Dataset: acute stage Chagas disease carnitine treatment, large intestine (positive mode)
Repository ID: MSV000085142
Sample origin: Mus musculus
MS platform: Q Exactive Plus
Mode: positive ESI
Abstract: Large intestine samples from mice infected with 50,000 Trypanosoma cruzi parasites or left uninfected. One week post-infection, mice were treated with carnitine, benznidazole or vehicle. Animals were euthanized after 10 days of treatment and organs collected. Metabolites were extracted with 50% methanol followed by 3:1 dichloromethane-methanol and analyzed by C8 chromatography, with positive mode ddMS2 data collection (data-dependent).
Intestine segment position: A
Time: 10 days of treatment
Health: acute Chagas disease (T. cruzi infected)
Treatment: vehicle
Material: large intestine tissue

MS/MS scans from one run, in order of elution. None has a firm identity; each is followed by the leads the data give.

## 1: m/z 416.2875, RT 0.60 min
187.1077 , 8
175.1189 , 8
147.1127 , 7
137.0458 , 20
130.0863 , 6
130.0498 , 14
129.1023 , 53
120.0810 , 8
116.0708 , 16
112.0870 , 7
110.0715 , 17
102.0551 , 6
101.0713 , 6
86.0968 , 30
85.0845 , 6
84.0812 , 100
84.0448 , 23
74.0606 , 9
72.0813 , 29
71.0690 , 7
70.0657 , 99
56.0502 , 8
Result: Fragments with one fitting formula: 147.1127 C6H15N2O2+, 130.0498 C5H8NO3+, 120.0810 C8H10N+, 116.0708 C5H10NO2+, 112.0870 C5H10N3+, 102.0551 C4H8NO2+, 101.0713 C4H9N2O+, 86.0968 C5H12N+, 84.0812 C5H10N+, 84.0448 C4H6NO+, 74.0606 C3H8NO+, 72.0813 C4H10N+, 70.0657 C4H8N+, 56.0502 C3H6N+. Possible markers: 86.0968 (leucine or isoleucine immonium), 84.0812 (lysine or pipecolate immonium), 84.0448 (glutamate or glutamine fragment). Candidate ion formulas, none certain: C19H38N5O5+ 0.11. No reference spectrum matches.

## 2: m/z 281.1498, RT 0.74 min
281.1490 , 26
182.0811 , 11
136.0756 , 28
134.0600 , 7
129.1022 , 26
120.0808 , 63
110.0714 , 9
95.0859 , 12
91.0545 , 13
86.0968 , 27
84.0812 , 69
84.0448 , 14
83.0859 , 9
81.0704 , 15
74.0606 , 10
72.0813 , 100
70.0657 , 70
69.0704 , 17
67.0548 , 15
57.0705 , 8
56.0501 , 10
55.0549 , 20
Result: Tentatively Val-Tyr, CC(C)C(N)C(=O)NC(Cc1ccc(O)cc1)C(=O)O or a related isomer (C14H20N2O4, [M+H]+). Class: Carboxylic acids and derivatives. Estimated probability 0.53.
Peaks: m/z 55.0549 C4H7+ | m/z 56.0501 C3H6N+ | m/z 57.0705 C4H9+ | m/z 67.0548 C5H7+ | m/z 69.0704 C5H9+ | m/z 70.0657 C4H8N+ | m/z 72.0813 C4H10N+ | m/z 74.0606 C3H8NO+ | m/z 81.0704 C6H9+ | m/z 83.0859 C6H11+ | m/z 84.0448 C4H6NO+ | m/z 84.0812 C5H10N+ | m/z 86.0968 C5H12N+ | m/z 91.0545 C7H7+ | m/z 95.0859 C7H11+ | m/z 120.0808 C8H10N+ | m/z 129.1022 C6H13N2O+ | m/z 134.0600 C8H8NO+ | m/z 136.0756 C8H10NO+ | m/z 182.0811 C9H12NO3+ | m/z 281.1490 C14H21N2O4+ precursor
Candidates for C14H20N2O4 [M+H]+, with the chance of each: 0.53 Val-Tyr, CC(C)C(N)C(=O)NC(Cc1ccc(O)cc1)C(=O)O | 0.47 not listed

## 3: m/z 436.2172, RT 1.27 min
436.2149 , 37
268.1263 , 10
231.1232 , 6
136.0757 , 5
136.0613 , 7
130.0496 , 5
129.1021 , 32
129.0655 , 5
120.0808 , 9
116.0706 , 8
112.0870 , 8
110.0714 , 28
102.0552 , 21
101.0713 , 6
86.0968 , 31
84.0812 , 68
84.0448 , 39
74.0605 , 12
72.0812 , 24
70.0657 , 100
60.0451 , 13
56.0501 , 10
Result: Ion C18H31N5NaO6+, likely [M+Na]+ of C18H31N5O6; structure open. This ion alone may not settle the call. Estimated probability 0.83.
Peaks: m/z 56.0501 C3H6N+ | m/z 60.0451 C2H6NO+ | m/z 70.0657 C4H8N+ | m/z 72.0812 C4H10N+ | m/z 74.0605 C3H8NO+ | m/z 84.0448 C4H6NO+ | m/z 84.0812 C5H10N+ | m/z 86.0968 C5H12N+ | m/z 101.0713 C4H9N2O+ | m/z 102.0552 C4H8NO2+ | m/z 110.0714 C5H8N3+ | m/z 112.0870 C5H10N3+ | m/z 116.0706 C5H10NO2+ | m/z 120.0808 C8H10N+ | m/z 129.0655 C5H9N2O2+ | m/z 129.1021 C6H13N2O+ | m/z 130.0496 C5H8NO3+ | m/z 136.0757 C8H10NO+ | m/z 436.2149 C18H31N5NaO6+ precursor

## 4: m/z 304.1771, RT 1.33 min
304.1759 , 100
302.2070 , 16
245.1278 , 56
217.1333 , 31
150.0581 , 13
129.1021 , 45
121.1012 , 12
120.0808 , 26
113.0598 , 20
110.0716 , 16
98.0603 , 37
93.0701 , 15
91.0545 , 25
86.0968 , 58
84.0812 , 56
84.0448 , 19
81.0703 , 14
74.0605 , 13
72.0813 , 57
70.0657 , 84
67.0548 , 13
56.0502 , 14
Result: Ion formula probably C14H26NO6+. This scan alone may not settle the call. Estimated probability 0.80.
Peaks: m/z 67.0548 C5H7+ | m/z 81.0703 C6H9+ | m/z 91.0545 C7H7+ | m/z 93.0701 C7H9+ | m/z 113.0598 C6H9O2+ | m/z 121.1012 C9H13+ | m/z 304.1759 C14H26NO6+ precursor

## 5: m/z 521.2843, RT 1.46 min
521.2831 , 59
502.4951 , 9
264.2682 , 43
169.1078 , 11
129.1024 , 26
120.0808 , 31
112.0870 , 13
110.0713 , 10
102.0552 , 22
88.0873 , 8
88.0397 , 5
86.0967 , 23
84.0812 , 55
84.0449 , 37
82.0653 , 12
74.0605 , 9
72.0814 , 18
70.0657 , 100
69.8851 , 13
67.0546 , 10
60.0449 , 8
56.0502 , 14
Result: Fragments with one fitting formula: 120.0808 C8H10N+, 112.0870 C5H10N3+, 110.0713 C5H8N3+, 102.0552 C4H8NO2+, 88.0873 C3H10N3+, 88.0397 C3H6NO2+, 86.0967 C5H12N+, 84.0812 C5H10N+, 84.0449 C4H6NO+, 82.0653 C5H8N+, 74.0605 C3H8NO+, 72.0814 C4H10N+, 70.0657 C4H8N+, 67.0546 C5H7+, 60.0449 C2H6NO+, 56.0502 C3H6N+. Possible markers: 120.0808 (phenylalanine immonium), 86.0967 (leucine or isoleucine immonium), 84.0812 (lysine or pipecolate immonium). Formula: undetermined. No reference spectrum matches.

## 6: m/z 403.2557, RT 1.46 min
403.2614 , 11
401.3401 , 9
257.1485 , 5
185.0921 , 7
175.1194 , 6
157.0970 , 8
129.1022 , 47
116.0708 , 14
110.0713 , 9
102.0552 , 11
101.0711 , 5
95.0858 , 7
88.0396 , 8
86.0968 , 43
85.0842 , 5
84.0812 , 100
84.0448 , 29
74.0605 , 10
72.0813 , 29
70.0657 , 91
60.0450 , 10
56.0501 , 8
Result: Fragments with one fitting formula: 116.0708 C5H10NO2+, 110.0713 C5H8N3+, 102.0552 C4H8NO2+, 101.0711 C4H9N2O+, 95.0858 C7H11+, 88.0396 C3H6NO2+, 86.0968 C5H12N+, 84.0812 C5H10N+, 84.0448 C4H6NO+, 74.0605 C3H8NO+, 72.0813 C4H10N+, 70.0657 C4H8N+, 60.0450 C2H6NO+, 56.0501 C3H6N+. Possible markers: 86.0968 (leucine or isoleucine immonium), 84.0812 (lysine or pipecolate immonium), 84.0448 (glutamate or glutamine fragment). Candidate ion formulas, none certain: C18H35N4O6+ 0.22. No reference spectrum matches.

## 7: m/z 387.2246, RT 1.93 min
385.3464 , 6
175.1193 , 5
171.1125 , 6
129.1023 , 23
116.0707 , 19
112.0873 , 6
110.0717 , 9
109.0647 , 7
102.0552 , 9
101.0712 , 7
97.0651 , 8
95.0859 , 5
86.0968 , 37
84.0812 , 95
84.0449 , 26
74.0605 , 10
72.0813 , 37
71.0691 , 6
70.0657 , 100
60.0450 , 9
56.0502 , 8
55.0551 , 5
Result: Ion formula probably C17H31N4O6+. Estimated probability 0.69.
Peaks: m/z 55.0551 C4H7+ | m/z 56.0502 C3H6N+ | m/z 60.0450 C2H6NO+ | m/z 70.0657 C4H8N+ | m/z 72.0813 C4H10N+ | m/z 74.0605 C3H8NO+ | m/z 84.0449 C4H6NO+ | m/z 84.0812 C5H10N+ | m/z 86.0968 C5H12N+ | m/z 95.0859 C7H11+ | m/z 97.0651 C6H9O+ | m/z 101.0712 C4H9N2O+ | m/z 102.0552 C4H8NO2+ | m/z 109.0647 C7H9O+ | m/z 110.0717 C5H8N3+ | m/z 112.0873 C5H10N3+ | m/z 116.0707 C5H10NO2+ | m/z 129.1023 C6H13N2O+ | m/z 171.1125 C8H15N2O2+ | m/z 175.1193 C6H15N4O2+

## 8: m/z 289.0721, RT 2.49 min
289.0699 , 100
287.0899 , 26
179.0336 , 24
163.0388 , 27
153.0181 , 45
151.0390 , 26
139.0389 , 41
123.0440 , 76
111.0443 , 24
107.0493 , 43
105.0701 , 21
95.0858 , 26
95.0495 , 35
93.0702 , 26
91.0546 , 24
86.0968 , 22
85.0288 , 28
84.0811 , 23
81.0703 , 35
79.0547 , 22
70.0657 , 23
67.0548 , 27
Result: Fragments with one fitting formula: 105.0701 C8H9+, 95.0495 C6H7O+, 93.0702 C7H9+, 91.0546 C7H7+, 86.0968 C5H12N+, 85.0288 C4H5O2+, 84.0811 C5H10N+, 81.0703 C6H9+, 79.0547 C6H7+, 70.0657 C4H8N+, 67.0548 C5H7+. Possible markers: 91.0546 (benzyl or tropylium), 86.0968 (leucine or isoleucine immonium), 84.0811 (lysine or pipecolate immonium). Formula: undetermined. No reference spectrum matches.

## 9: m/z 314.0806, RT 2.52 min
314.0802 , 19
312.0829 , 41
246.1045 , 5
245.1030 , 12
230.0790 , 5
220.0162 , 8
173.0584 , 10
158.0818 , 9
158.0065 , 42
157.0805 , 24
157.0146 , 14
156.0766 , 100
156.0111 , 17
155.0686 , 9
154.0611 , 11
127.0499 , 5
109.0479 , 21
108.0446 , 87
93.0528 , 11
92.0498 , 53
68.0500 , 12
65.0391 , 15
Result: Candidate ion formulas, none certain: C12H16N3O5S+ 0.63. If right, neutral C12H15N3O5S, [M+H]+. Under C12H16N3O5S+: peaks explained: 156.0766 C6H10N3O2+, 156.0111 C6H6NO2S+, 154.0611 C6H8N3O2+, 127.0499 C5H7N2O2+, 108.0446 C6H6NO+, 92.0498 C6H6N+, 68.0500 C4H6N+, 65.0391 C5H5+. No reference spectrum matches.

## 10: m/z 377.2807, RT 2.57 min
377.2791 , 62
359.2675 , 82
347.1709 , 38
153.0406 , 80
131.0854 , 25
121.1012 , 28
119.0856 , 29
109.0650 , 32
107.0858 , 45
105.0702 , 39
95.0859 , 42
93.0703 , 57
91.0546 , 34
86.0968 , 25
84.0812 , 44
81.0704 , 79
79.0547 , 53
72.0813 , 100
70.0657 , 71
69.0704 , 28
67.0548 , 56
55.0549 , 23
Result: Ion formula probably C22H37N2O3+. Estimated probability 0.84.
Peaks: m/z 55.0549 C4H7+ | m/z 67.0548 C5H7+ | m/z 69.0704 C5H9+ | m/z 70.0657 C4H8N+ | m/z 72.0813 C4H10N+ | m/z 79.0547 C6H7+ | m/z 81.0704 C6H9+ | m/z 84.0812 C5H10N+ | m/z 86.0968 C5H12N+ | m/z 91.0546 C7H7+ | m/z 93.0703 C7H9+ | m/z 95.0859 C7H11+ | m/z 105.0702 C8H9+ | m/z 107.0858 C8H11+ | m/z 109.0650 C7H9O+ | m/z 119.0856 C9H11+ | m/z 121.1012 C9H13+ | m/z 131.0854 C10H11+ | m/z 377.2791 C22H37N2O3+ precursor
Candidates for C22H36N2O3 [M+H]+, with the chance of each: 0.07 CCC=CC=C1C(=O)C=CC1(O)CCCCCCCC(=O)NCCCCN (in silico) | 0.03 CCC=CCC1(O)C(=O)C=CC1CC=CCCCCC(=O)NCCCCN (in silico) | 0.90 not listed

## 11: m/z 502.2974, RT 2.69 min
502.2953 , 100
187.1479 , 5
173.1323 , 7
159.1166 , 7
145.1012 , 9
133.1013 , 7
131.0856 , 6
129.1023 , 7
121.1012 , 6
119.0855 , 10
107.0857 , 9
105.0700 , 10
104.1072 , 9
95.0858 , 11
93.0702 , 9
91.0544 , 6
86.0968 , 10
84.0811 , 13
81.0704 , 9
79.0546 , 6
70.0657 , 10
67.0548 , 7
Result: Ion C27H45NNaO4S+, likely [M+Na]+ of C27H45NO4S; structure open. Class: Steroids and steroid derivatives. This ion alone may not settle the call. Estimated probability 0.81.
Peaks: m/z 67.0548 C5H7+ | m/z 70.0657 C4H8N+ | m/z 79.0546 C6H7+ | m/z 81.0704 C6H9+ | m/z 84.0811 C5H10N+ | m/z 86.0968 C5H12N+ | m/z 91.0544 C7H7+ | m/z 93.0702 C7H9+ | m/z 95.0858 C7H11+ | m/z 104.1072 C5H14NO+ | m/z 105.0700 C8H9+ | m/z 107.0857 C8H11+ | m/z 119.0855 C9H11+ | m/z 121.1012 C9H13+ | m/z 131.0856 C10H11+ | m/z 133.1013 C10H13+ | m/z 145.1012 C11H13+ | m/z 159.1166 C12H15+ | m/z 173.1323 C13H17+ | m/z 187.1479 C14H19+ | m/z 502.2953 C27H45NNaO4S+ precursor

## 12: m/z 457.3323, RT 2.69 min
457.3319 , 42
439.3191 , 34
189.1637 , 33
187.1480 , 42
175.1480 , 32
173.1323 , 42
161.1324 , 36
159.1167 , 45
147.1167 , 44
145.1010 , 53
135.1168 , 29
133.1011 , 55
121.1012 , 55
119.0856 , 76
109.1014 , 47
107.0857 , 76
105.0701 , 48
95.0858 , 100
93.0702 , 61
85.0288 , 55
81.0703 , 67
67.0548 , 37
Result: Fragments with one fitting formula: 173.1323 C13H17+, 161.1324 C12H17+, 159.1167 C12H15+, 147.1167 C11H15+, 145.1010 C11H13+, 135.1168 C10H15+, 133.1011 C10H13+, 121.1012 C9H13+, 119.0856 C9H11+, 109.1014 C8H13+, 107.0857 C8H11+, 105.0701 C8H9+, 95.0858 C7H11+, 93.0702 C7H9+, 85.0288 C4H5O2+, 81.0703 C6H9+, 67.0548 C5H7+. Formula: undetermined. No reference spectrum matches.

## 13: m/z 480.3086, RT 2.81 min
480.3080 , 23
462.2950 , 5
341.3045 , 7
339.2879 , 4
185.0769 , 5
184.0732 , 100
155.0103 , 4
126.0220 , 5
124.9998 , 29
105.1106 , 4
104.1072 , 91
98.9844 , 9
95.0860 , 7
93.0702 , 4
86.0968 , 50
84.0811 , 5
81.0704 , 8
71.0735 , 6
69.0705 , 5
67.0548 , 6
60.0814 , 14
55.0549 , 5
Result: Ion C23H47NO7P+, likely [M+H]+ of C23H46NO7P; structure open. Class: Glycerophospholipids. Estimated probability 0.94.
Peaks: m/z 55.0549 C4H7+ | m/z 60.0814 C3H10N+ | m/z 67.0548 C5H7+ | m/z 69.0705 C5H9+ | m/z 81.0704 C6H9+ | m/z 84.0811 C5H10N+ | m/z 86.0968 C5H12N+ | m/z 93.0702 C7H9+ | m/z 95.0860 C7H11+ | m/z 98.9844 H4O4P+ | m/z 104.1072 C5H14NO+ | m/z 124.9998 C2H6O4P+ | m/z 155.0103 C3H8O5P+ | m/z 184.0732 C5H15NO4P+ | m/z 341.3045 C21H41O3+ | m/z 480.3080 C23H47NO7P+ precursor

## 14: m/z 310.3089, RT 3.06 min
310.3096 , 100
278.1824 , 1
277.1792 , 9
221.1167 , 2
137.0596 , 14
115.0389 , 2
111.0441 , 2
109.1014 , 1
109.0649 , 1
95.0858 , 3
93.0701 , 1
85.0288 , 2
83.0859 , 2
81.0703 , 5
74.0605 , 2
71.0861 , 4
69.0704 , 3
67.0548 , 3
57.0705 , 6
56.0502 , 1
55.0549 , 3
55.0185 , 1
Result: Fragments with one fitting formula: 109.1014 C8H13+, 95.0858 C7H11+, 93.0701 C7H9+, 85.0288 C4H5O2+, 83.0859 C6H11+, 81.0703 C6H9+, 74.0605 C3H8NO+, 71.0861 C5H11+, 69.0704 C5H9+, 67.0548 C5H7+, 57.0705 C4H9+, 56.0502 C3H6N+, 55.0549 C4H7+, 55.0185 C3H3O+. Formula: undetermined. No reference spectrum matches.

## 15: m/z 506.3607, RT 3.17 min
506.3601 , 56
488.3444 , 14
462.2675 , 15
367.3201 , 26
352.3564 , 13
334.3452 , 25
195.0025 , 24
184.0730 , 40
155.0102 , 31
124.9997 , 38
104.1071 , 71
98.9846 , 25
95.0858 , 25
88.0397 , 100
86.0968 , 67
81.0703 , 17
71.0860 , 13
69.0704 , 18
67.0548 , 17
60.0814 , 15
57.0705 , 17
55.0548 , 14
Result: Ion formula probably C26H53NO6P+. Class: Glycerophospholipids. Estimated probability 0.53.
Peaks: m/z 55.0548 C4H7+ | m/z 57.0705 C4H9+ | m/z 60.0814 C3H10N+ | m/z 67.0548 C5H7+ | m/z 69.0704 C5H9+ | m/z 71.0860 C5H11+ | m/z 81.0703 C6H9+ | m/z 86.0968 C5H12N+ | m/z 88.0397 C3H6NO2+ | m/z 95.0858 C7H11+ | m/z 98.9846 H4O4P+ | m/z 104.1071 C5H14NO+ | m/z 124.9997 C2H6O4P+ | m/z 155.0102 C3H8O5P+ | m/z 184.0730 C5H15NO4P+ | m/z 352.3564 C23H46NO+ | m/z 367.3201 C23H43O3+ | m/z 506.3601 C26H53NO6P+ precursor
